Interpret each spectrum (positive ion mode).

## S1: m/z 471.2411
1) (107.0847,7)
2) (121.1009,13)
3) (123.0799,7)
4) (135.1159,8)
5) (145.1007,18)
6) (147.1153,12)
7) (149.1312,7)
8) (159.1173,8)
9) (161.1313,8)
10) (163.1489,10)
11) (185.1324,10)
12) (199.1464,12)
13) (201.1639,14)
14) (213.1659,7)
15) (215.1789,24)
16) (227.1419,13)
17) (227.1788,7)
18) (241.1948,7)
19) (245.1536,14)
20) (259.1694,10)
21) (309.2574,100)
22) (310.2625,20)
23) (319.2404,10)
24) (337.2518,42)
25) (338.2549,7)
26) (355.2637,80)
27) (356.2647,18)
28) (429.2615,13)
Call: Likely formula C24H38O7S ([M+H]+, ion C24H39O7S+). Observed at 322 s.

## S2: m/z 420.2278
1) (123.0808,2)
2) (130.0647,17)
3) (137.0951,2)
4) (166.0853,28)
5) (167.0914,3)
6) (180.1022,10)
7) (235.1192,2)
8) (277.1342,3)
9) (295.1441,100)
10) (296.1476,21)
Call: Assigned ions: 295.1441 C18H19N2O2+, 166.0853 C9H12NO2+, 130.0647 C9H8N+. Ion formula probably C25H30N3O3+. (p = 0.61). Observed at 332 s.

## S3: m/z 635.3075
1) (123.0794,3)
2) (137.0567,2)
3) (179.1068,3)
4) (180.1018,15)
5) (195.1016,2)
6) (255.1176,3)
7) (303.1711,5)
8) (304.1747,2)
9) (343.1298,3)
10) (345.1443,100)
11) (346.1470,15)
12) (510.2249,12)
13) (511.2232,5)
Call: Main product ions: 511.2232 C31H31N2O5+, 510.2249 C32H32NO5+, 345.1443 C18H21N2O5+, 180.1018 C10H14NO2+. Likely formula C34H42N4O8 ([M+H]+, ion C34H43N4O8+). Class: Tetrapyrroles and derivatives. (p = 0.83). Observed at 335 s.

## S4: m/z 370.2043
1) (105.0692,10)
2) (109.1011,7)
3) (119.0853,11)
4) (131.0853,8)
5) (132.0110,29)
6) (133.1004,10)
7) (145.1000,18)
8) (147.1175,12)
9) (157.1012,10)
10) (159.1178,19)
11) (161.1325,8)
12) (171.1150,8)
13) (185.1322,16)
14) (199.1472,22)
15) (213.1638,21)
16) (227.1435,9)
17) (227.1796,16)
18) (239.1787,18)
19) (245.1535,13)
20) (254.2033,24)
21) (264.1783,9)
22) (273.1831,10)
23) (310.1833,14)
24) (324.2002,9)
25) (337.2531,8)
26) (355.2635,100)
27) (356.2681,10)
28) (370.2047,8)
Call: Ion formula probably C19H32NO4S+. This scan alone may not settle the call. (p = 0.83). Observed at 345 s.

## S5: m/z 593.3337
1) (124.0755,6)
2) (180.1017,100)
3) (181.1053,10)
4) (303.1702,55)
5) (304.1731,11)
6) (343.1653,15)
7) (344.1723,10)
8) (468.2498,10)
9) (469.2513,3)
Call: Fragments: 343.1653 C19H23N2O4+, 303.1702 C17H23N2O3+, 180.1017 C10H14NO2+, 124.0755 C7H10NO+. [M+H]+ of C33H44N4O6; best candidate, uncertain: Urobilinogen, CCC1=C(C)C(Cc2[nH]c(Cc3[nH]c(CC4NC(=O)C(C)=C4CC)c(C)c3CCC(=O)O)c(CCC(=O)O)c2C)NC1=O. Class: Tetrapyrroles and derivatives. (p = 0.69). Observed at 346 s.
Ranked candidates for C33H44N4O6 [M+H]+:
- Urobilinogen, CCC1=C(C)C(Cc2[nH]c(Cc3[nH]c(CC4NC(=O)C(C)=C4CC)c(C)c3CCC(=O)O)c(CCC(=O)O)c2C)NC1=O, p=69%
- CCC1=C(C)C(Cc2[nH]c(Cc3[nH]c(CC4NC(=O)C(CC)=C4C)c(C)c3CCC(=O)O)c(CCC(=O)O)c2C)NC1=O, p=6%
- not listed, p=25%

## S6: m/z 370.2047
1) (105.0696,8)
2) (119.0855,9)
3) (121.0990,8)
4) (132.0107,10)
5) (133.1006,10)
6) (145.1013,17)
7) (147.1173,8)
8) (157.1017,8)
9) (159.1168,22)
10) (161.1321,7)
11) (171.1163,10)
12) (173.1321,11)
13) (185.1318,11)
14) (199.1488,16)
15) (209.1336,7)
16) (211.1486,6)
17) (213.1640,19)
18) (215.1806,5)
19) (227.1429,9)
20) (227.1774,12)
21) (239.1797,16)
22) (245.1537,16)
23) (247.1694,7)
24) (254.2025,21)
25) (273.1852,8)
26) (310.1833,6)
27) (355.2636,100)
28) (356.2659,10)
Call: Ion formula probably C19H32NO4S+. This scan alone may not settle the call. (p = 0.83). Observed at 347 s.

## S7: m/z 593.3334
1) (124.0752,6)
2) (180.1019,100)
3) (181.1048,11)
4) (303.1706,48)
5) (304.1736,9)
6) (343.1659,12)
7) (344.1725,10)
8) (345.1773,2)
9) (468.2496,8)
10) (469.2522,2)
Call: Fragments: 468.2496 C26H34N3O5+, 343.1659 C19H23N2O4+, 303.1706 C17H23N2O3+, 180.1019 C10H14NO2+. [M+H]+ of C33H44N4O6; best candidate, uncertain: Urobilinogen, CCC1=C(C)C(Cc2[nH]c(Cc3[nH]c(CC4NC(=O)C(C)=C4CC)c(C)c3CCC(=O)O)c(CCC(=O)O)c2C)NC1=O. Class: Tetrapyrroles and derivatives. (p = 0.65). Observed at 348 s.
Ranked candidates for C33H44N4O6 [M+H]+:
- Urobilinogen, CCC1=C(C)C(Cc2[nH]c(Cc3[nH]c(CC4NC(=O)C(C)=C4CC)c(C)c3CCC(=O)O)c(CCC(=O)O)c2C)NC1=O, p=65%
- CCC1=C(C)C(Cc2[nH]c(Cc3[nH]c(CC4NC(=O)C(CC)=C4C)c(C)c3CCC(=O)O)c(CCC(=O)O)c2C)NC1=O, p=6%
- not listed, p=29%

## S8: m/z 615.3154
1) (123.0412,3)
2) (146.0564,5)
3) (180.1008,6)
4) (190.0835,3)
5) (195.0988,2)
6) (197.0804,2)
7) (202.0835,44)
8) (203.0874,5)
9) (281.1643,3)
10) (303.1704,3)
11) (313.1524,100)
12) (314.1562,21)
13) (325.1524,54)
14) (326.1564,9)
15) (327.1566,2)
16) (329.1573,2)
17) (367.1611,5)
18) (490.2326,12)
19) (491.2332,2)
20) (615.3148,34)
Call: Main product ions: 325.1524 C17H22N2NaO3+, 313.1524 C16H22N2NaO3+, 202.0835 C10H13NNaO2+. [M+Na]+ of C33H44N4O6; best candidate, uncertain: Urobilinogen, CCC1=C(C)C(Cc2[nH]c(Cc3[nH]c(CC4NC(=O)C(C)=C4CC)c(C)c3CCC(=O)O)c(CCC(=O)O)c2C)NC1=O. Class: Tetrapyrroles and derivatives. (p = 0.55). Observed at 350 s.
Ranked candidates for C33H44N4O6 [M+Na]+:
- Urobilinogen, CCC1=C(C)C(Cc2[nH]c(Cc3[nH]c(CC4NC(=O)C(C)=C4CC)c(C)c3CCC(=O)O)c(CCC(=O)O)c2C)NC1=O, p=55%
- CCC1=C(C)C(Cc2[nH]c(Cc3[nH]c(CC4NC(=O)C(CC)=C4C)c(C)c3CCC(=O)O)c(CCC(=O)O)c2C)NC1=O, p=16%
- not listed, p=29%

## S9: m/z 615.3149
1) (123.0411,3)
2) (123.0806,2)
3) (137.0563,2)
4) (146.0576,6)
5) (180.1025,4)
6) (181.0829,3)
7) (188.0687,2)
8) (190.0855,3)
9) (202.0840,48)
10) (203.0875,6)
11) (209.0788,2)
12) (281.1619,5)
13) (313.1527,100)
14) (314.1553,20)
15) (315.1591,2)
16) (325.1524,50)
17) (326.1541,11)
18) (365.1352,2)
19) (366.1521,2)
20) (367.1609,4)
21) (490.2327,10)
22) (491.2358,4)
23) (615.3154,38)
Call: Main product ions: 325.1524 C17H22N2NaO3+, 313.1527 C16H22N2NaO3+, 281.1619 C16H22N2NaO+, 202.0840 C10H13NNaO2+, 180.1025 C10H14NO2+, 146.0576 C7H9NNaO+. [M+Na]+ of C33H44N4O6; best candidate, uncertain: Urobilinogen, CCC1=C(C)C(Cc2[nH]c(Cc3[nH]c(CC4NC(=O)C(C)=C4CC)c(C)c3CCC(=O)O)c(CCC(=O)O)c2C)NC1=O. Class: Tetrapyrroles and derivatives. (p = 0.55). Observed at 351 s.
Ranked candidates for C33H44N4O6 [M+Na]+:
- Urobilinogen, CCC1=C(C)C(Cc2[nH]c(Cc3[nH]c(CC4NC(=O)C(C)=C4CC)c(C)c3CCC(=O)O)c(CCC(=O)O)c2C)NC1=O, p=55%
- CCC1=C(C)C(Cc2[nH]c(Cc3[nH]c(CC4NC(=O)C(CC)=C4C)c(C)c3CCC(=O)O)c(CCC(=O)O)c2C)NC1=O, p=16%
- not listed, p=29%

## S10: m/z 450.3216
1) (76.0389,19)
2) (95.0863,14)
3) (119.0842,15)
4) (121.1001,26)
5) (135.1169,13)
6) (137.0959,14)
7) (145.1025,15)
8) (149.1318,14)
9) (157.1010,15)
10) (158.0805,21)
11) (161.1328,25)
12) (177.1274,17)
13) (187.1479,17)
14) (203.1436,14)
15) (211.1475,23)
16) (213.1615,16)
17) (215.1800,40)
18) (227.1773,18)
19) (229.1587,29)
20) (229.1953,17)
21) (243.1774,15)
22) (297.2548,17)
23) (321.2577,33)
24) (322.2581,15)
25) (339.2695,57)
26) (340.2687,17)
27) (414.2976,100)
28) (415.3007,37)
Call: Fragment formulas: 321.2577 C24H33+, 229.1587 C16H21O+, 215.1800 C16H23+, 161.1328 C12H17+. Composition C26H44NO5+; not identified further. Class: Steroids and steroid derivatives. (p = 1.00). Observed at 356 s.

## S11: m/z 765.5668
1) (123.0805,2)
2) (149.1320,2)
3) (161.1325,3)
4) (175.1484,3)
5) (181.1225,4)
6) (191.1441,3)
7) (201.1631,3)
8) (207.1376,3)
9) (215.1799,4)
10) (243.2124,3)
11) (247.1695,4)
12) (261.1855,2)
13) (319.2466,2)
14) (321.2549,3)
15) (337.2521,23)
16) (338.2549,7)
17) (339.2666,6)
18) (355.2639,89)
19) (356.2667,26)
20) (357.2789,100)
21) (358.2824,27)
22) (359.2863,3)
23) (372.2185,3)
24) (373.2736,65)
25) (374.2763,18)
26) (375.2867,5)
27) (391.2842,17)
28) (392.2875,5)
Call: Fragments: 373.2736 C24H37O3+, 357.2789 C24H37O2+, 355.2639 C24H35O2+. Ion formula probably C48H77O7+. (p = 0.76). Observed at 365 s.

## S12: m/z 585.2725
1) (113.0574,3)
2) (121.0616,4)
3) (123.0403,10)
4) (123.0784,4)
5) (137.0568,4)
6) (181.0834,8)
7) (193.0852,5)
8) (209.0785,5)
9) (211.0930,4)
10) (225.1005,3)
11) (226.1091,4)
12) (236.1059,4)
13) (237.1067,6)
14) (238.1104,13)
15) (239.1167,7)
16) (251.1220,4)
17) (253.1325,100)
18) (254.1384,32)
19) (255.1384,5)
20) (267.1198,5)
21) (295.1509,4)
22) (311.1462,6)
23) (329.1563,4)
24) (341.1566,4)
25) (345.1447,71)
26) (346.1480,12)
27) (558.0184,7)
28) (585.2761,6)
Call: Likely formula C33H36N4O6 ([M+H]+, ion C33H37N4O6+). Class: Tetrapyrroles and derivatives. This scan alone may not settle the call. (p = 0.85). Observed at 379 s.
Ranked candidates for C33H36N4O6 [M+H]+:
- C=CC1=C(C)C(=Cc2[nH]c(Cc3[nH]c(C=C4NC(=O)C(C)=C4CCC(=O)O)c(CCC(=O)O)c3C)c(C)c2C=C)NC1=O, p=12%
- C=CC1=C(C)C(=O)NC1=Cc1[nH]c(Cc2[nH]c(C=C3NC(=O)C(C)=C3CCC(=O)O)c(CCC(=O)O)c2C)c(C=C)c1C, p=6%
- C=C=c1c(C)c(O)[nH]c1=Cc1[nH]c(Cc2[nH]c(C=c3[nH]c(O)c(C)c3=CCC(=O)O)c(CCC(=O)O)c2C)c(C)c1C=C, p=4%
- not listed, p=78%

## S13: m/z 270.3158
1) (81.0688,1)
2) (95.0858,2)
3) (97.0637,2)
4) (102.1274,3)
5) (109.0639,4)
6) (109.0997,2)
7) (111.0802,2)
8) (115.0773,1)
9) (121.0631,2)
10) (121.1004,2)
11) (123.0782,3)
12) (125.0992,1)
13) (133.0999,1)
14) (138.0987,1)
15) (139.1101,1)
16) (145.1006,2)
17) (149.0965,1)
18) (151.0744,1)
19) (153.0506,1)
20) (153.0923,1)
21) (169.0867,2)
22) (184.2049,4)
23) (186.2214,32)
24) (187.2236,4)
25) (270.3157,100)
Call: Composition C18H40N+; not identified further. This scan alone may not settle the call. (p = 0.97). Observed at 401 s.

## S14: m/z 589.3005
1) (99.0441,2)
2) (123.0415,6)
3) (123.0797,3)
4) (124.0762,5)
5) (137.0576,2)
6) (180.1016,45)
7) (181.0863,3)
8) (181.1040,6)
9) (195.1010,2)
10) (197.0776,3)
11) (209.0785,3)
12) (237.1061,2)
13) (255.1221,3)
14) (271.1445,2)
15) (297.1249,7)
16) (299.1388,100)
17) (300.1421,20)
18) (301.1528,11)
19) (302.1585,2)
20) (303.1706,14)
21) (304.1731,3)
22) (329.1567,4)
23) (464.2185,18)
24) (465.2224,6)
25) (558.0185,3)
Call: Peaks explained: 303.1706 C17H23N2O3+, 299.1388 C17H19N2O3+, 180.1016 C10H14NO2+, 124.0762 C7H10NO+. Tentatively C=CC1=C(C)C(Cc2[nH]c(Cc3[nH]c(C=C4NC(=O)C(C)=C4CC)c(C)c3CCC(=O)O)c(CCC(=O)O)c2C)NC1=O or a related isomer (C33H40N4O6, [M+H]+). Class: Tetrapyrroles and derivatives. (p = 0.51). Observed at 424 s.

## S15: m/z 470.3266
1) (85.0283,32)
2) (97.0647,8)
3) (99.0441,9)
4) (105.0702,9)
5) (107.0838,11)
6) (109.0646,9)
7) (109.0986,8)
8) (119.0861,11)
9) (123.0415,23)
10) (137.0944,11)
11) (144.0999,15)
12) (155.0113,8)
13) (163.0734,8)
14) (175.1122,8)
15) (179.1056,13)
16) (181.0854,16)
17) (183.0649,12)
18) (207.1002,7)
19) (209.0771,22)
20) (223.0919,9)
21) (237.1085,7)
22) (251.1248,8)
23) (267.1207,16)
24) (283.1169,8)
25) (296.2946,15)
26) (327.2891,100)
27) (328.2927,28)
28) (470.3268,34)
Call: Main product ions: 327.2891 C20H39O3+, 85.0283 C4H5O2+. Ion formula probably C29H44NO4+. (p = 0.54). Observed at 434 s.

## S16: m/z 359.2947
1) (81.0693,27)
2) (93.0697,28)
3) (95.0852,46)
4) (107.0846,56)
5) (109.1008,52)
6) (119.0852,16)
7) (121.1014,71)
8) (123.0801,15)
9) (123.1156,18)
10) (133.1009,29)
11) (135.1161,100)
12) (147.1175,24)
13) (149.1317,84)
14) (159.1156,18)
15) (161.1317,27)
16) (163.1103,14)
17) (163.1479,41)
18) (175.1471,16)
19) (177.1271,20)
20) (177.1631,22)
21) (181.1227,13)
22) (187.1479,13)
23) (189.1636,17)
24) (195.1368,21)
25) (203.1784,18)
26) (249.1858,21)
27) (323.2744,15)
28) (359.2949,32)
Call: Fragment formulas: 149.1317 C11H17+, 135.1161 C10H15+, 107.0846 C8H11+. [M+H-H2O]+ of C24H40O3; best candidate, uncertain: Lithocholic acid, CC(CCC(=O)O)C1CCC2C3CCC4CC(O)CCC4(C)C3CCC12C. Class: Steroids and steroid derivatives. (p = 0.60). Observed at 437 s.
Ranked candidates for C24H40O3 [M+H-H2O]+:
- Lithocholic acid, CC(CCC(=O)O)C1CCC2C3CCC4CC(O)CCC4(C)C3CCC12C, p=60%
- CC(CCC(=O)O)C1CCC2C3CCC4CCCC(O)C4(C)C3CCC12C, p=4%
- 7alpha-Hydroxy-5beta-cholan-24-oic Acid, CC(CCC(=O)O)C1CCC2C3C(O)CC4CCCCC4(C)C3CCC12C, p=3%
- not listed, p=33%

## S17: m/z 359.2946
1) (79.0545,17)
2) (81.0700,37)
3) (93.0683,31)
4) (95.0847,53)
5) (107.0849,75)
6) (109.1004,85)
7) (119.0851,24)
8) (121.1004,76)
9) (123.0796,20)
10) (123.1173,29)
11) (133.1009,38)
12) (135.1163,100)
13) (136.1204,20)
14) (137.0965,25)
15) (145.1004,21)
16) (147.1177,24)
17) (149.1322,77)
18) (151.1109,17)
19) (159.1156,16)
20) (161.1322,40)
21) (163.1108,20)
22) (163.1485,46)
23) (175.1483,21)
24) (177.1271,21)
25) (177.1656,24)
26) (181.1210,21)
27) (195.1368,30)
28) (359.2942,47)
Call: Fragment formulas: 149.1322 C11H17+, 135.1163 C10H15+, 109.1004 C8H13+. [M+H-H2O]+ of C24H40O3; best candidate, uncertain: Lithocholic acid, CC(CCC(=O)O)C1CCC2C3CCC4CC(O)CCC4(C)C3CCC12C. Class: Steroids and steroid derivatives. (p = 0.59). Observed at 439 s.
Ranked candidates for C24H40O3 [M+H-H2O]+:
- Lithocholic acid, CC(CCC(=O)O)C1CCC2C3CCC4CC(O)CCC4(C)C3CCC12C, p=59%
- CC(CCC(=O)O)C1CCC2C3CCC4CCCC(O)C4(C)C3CCC12C, p=4%
- 7alpha-Hydroxy-5beta-cholan-24-oic Acid, CC(CCC(=O)O)C1CCC2C3C(O)CC4CCCCC4(C)C3CCC12C, p=3%
- not listed, p=34%

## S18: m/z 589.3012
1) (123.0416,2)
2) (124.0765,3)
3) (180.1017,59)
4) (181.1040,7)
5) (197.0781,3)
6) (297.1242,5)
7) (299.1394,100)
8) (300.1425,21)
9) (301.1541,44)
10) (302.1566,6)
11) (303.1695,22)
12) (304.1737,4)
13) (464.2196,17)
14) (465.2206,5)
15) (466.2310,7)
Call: Fragment formulas: 299.1394 C17H19N2O3+, 180.1017 C10H14NO2+. Tentatively C=CC1=C(C)C(Cc2[nH]c(Cc3[nH]c(C=C4NC(=O)C(C)=C4CC)c(C)c3CCC(=O)O)c(CCC(=O)O)c2C)NC1=O or a related isomer (C33H40N4O6, [M+H]+). Class: Tetrapyrroles and derivatives. (p = 0.51). Observed at 440 s.

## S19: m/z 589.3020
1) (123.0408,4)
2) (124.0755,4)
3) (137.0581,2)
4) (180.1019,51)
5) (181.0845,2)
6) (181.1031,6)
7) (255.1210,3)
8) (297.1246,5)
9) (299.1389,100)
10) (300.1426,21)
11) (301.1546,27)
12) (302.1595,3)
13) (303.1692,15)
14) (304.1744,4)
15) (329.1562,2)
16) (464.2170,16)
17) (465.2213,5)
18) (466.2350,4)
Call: Assigned ions: 301.1546 C17H21N2O3+, 299.1389 C17H19N2O3+, 180.1019 C10H14NO2+. Tentatively C=CC1=C(C)C(Cc2[nH]c(Cc3[nH]c(C=C4NC(=O)C(C)=C4CC)c(C)c3CCC(=O)O)c(CCC(=O)O)c2C)NC1=O or a related isomer (C33H40N4O6, [M+H]+). Class: Tetrapyrroles and derivatives. (p = 0.51). Observed at 442 s.

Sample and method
Species named by the depositors: Homo sapiens
Mass spectrometer: maXis
Sample: extract: ethanol; method: C18 RP-UHPLC, positive polarity, Bruker maXis Impact
Title: CIAO C18-LC-MS/MS Positive Polarity
